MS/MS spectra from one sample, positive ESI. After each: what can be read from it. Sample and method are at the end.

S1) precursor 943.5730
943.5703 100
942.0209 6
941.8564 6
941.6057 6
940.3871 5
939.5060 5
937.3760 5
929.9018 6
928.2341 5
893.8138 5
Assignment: Ion formula probably C42H87O22+. A better scan would help confirm this. Retention time: 659 s.

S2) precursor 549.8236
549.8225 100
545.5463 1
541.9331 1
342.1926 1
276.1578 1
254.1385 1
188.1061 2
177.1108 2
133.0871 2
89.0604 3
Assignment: No annotation. Retention time: 679 s.

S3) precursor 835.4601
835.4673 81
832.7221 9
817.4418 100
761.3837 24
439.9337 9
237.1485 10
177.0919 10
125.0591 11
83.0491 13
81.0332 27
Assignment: No annotation. Retention time: 636 s.

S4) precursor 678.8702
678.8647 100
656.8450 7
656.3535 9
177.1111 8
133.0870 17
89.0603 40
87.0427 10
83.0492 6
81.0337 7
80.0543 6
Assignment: Unknown. Retention time: 712 s.

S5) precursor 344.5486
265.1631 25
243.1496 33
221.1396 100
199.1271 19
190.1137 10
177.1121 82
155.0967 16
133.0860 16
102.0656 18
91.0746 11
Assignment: Unknown. Retention time: 676 s.

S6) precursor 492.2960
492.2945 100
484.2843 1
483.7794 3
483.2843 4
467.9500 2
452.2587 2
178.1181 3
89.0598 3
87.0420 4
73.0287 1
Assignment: Not annotated. Retention time: 660 s.

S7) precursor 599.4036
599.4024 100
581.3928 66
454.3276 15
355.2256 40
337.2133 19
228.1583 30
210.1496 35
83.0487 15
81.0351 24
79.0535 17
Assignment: Mass differences fit H2O to 581.3928. Assigned ions: 581.3928 C30H53N4O7+, 355.2256 C18H31N2O5+. Ion formula probably C30H55N4O8+. Retention time: 630 s.
Structure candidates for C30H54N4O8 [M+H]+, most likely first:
0.10 O=C(O)CCCCCNC(=O)CCCCCNC(=O)CCCCC(=O)NCCCCCC(=O)NCCCCCC(=O)O
0.04 O=C(O)CCCCCNC(=O)CCCCCNC(=O)CCCCCNC(=O)CCCCCNC(=O)CCCCC(=O)O
0.86 none of these

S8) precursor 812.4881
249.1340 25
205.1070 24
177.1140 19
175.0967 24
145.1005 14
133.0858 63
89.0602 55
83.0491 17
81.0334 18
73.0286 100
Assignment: No annotation. Retention time: 645 s.

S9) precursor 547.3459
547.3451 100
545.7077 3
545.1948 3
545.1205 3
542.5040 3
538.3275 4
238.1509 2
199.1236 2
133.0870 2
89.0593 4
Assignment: No confident match or formula. Retention time: 684 s.

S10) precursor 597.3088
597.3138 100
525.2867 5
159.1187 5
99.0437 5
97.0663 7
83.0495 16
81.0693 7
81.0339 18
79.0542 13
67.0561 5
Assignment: No confident match or formula. Retention time: 653 s.

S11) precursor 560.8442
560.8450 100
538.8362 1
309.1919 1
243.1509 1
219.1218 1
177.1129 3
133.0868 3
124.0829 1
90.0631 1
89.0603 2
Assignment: Unknown. Retention time: 685 s.

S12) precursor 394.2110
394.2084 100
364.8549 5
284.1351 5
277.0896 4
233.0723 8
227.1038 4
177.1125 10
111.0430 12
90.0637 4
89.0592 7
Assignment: Unknown. Retention time: 689 s.

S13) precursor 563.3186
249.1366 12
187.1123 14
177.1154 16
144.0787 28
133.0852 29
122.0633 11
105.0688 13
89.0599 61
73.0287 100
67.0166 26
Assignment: Unassigned. Retention time: 702 s.

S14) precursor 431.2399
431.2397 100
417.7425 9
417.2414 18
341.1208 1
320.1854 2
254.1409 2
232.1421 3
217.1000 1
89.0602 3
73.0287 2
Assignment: No confident match or formula. Retention time: 655 s.

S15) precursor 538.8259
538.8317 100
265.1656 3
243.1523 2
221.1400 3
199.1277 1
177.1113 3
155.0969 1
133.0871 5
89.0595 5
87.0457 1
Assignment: Unknown. Retention time: 679 s.

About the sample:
Source: Mus musculus
Instrument: 6545 Q-TOF LC/MS
This injection: latitude and longitude as deposited: 40.00 N, 83.02 W; treatment: ARDS, engineered EVs (IL10); extract: chloroform-methanol-water (1:3:1); health: ARDS; material: bronchoalveolar lavage fluid
Study: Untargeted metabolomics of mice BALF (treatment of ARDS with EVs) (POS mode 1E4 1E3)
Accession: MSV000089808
